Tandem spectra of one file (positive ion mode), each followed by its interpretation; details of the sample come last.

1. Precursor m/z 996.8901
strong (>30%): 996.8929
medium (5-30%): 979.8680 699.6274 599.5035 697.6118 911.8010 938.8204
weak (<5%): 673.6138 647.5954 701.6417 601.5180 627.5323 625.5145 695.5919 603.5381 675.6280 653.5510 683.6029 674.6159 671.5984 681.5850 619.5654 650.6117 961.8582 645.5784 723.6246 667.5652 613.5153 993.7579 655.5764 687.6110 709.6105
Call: Peaks explained: 979.8680 C64H115O6+, 699.6274 C46H83O4+, 697.6118 C46H81O4+, 599.5035 C39H67O4+. Best ion formula, uncertain: C64H118NO6+. It comes off at 11.0 min.

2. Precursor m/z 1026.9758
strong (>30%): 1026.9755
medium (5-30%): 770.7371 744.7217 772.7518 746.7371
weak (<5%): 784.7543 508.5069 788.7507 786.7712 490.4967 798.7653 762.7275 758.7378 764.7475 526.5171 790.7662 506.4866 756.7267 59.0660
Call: Best ion formula, uncertain: C67H128NO5+. This scan alone may not settle the call. It comes off at 11.0 min.

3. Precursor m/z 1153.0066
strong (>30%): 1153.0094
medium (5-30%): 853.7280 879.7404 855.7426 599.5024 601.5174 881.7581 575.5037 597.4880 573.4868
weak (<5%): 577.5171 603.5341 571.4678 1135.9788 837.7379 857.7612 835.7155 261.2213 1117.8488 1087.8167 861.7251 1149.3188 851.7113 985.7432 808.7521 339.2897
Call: Assigned ions: 855.7426 C55H99O6+, 853.7280 C55H97O6+. Likely formula C73H130O8 ([M+NH4]+, ion C73H134NO8+). It comes off at 11.0 min.

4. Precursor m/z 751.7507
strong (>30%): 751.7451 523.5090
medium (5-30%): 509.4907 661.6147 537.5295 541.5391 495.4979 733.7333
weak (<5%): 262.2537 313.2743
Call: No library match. Formula candidates: C49H99O4+ 0.09. It comes off at 11.0 min.

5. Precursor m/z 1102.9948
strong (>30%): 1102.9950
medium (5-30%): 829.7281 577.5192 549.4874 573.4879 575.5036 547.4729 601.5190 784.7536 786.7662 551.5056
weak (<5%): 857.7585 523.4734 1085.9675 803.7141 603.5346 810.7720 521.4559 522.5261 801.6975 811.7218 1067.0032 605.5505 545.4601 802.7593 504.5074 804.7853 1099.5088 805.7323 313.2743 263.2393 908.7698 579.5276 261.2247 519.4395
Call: Fragment formulas: 1085.9675 C69H129O8+, 857.7585 C55H101O6+, 829.7281 C53H97O6+, 810.7720 C54H100NO3+, 803.7141 C51H95O6+, 801.6975 C51H93O6+. Best ion formula, uncertain: C69H132NO8+. It comes off at 11.1 min.

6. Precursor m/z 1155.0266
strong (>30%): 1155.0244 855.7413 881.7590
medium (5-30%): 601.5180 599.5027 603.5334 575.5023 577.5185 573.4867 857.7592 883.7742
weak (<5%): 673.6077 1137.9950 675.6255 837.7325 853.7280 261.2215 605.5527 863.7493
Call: Assigned ions: 881.7590 C57H101O6+, 855.7413 C55H99O6+. [M+NH4]+ of C73H132O8; a weak lead is CCCCCC=CCC=CCCCCCCCC(=O)OCC(COC(=O)CCCCCCCC=CCC=CCCCCC)OC(=O)CCCCCC(CCCCCCCCCCC)OC(=O)CCCCCCCCCCCCCCC or something close to it. It comes off at 11.1 min.

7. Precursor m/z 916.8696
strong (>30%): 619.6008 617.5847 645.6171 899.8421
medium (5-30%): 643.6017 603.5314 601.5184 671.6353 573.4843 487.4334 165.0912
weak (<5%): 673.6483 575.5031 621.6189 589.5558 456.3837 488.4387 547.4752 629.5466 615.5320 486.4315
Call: Peaks explained: 899.8421 C59H111O5+, 671.6353 C45H83O3+, 645.6171 C43H81O3+, 643.6017 C43H79O3+, 619.6008 C41H79O3+, 487.4334 C36H55+. Best ion formula, uncertain: C59H114NO5+. It comes off at 11.2 min.

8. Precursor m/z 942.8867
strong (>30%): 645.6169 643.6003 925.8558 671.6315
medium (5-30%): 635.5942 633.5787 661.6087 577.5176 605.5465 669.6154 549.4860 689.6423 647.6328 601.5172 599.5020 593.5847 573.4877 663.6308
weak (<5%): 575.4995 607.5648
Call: Fragments: 925.8558 C61H113O5+, 645.6169 C43H81O3+, 643.6003 C43H79O3+. Best ion formula, uncertain: C61H116NO5+. It comes off at 11.2 min.

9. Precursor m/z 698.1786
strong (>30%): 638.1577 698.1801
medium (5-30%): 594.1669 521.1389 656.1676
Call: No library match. Formula: undetermined. Neutral losses: C2H2O to 656.1676, C2H4O2 to 638.1577. It comes off at 11.2 min.

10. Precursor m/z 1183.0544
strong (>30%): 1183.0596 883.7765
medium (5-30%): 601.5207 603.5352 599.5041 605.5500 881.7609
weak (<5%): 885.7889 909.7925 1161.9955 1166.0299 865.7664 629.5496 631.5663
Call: Assigned ions: 883.7765 C57H103O6+, 881.7609 C57H101O6+. Likely formula C75H136O8 ([M+NH4]+, ion C75H140NO8+). It comes off at 11.3 min.

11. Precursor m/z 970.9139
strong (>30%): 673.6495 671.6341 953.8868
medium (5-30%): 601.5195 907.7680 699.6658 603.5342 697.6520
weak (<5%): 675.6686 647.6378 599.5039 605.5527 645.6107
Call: Best ion formula, uncertain: C63H120NO5+. This ion alone may not settle the call. It comes off at 11.4 min.

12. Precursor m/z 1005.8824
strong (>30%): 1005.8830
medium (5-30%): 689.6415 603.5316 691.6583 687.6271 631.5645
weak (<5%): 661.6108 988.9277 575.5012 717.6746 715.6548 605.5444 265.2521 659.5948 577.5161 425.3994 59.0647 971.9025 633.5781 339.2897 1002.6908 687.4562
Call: Best ion formula, uncertain: C64H118NaO6+. It comes off at 11.5 min.

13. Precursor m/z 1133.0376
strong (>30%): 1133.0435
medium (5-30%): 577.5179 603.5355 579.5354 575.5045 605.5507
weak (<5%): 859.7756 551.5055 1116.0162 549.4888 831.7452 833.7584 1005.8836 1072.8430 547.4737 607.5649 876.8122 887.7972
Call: Fragments: 1116.0162 C71H135O8+, 859.7756 C55H103O6+, 833.7584 C53H101O6+, 831.7452 C53H99O6+. Composition C71H138NO8+; not identified further. It comes off at 11.5 min.

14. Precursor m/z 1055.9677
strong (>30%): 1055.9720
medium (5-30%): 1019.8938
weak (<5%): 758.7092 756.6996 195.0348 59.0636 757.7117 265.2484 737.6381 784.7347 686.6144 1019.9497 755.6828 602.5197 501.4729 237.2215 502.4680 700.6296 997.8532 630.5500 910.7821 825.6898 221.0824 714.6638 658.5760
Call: Best ion formula, uncertain: C67H127N2O6+. This ion alone may not settle the call. It comes off at 11.6 min.

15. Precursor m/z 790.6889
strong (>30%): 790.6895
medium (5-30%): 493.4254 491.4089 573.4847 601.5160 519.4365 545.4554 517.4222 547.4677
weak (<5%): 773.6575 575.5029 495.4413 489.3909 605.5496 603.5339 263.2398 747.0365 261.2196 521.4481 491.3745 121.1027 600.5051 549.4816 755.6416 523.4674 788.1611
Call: Assigned ions: 575.5029 C37H67O4+, 545.4554 C35H61O4+, 493.4254 C31H57O4+, 491.4089 C31H55O4+. Composition C49H92NO6+; not identified further. It comes off at 11.6 min.

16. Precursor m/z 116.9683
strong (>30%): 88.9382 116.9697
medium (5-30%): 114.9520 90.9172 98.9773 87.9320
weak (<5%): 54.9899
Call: Reads as inorganic or metal-containing ion. It comes off at 11.7 min.

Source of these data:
Organism: Homo sapiens
This injection: material: white subcutaneous adipose tissue; method: QTOF positive mode
Project: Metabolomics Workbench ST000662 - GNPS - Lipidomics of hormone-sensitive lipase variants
Keywords: Metabolomics Workbench, ST000662, MS analysis
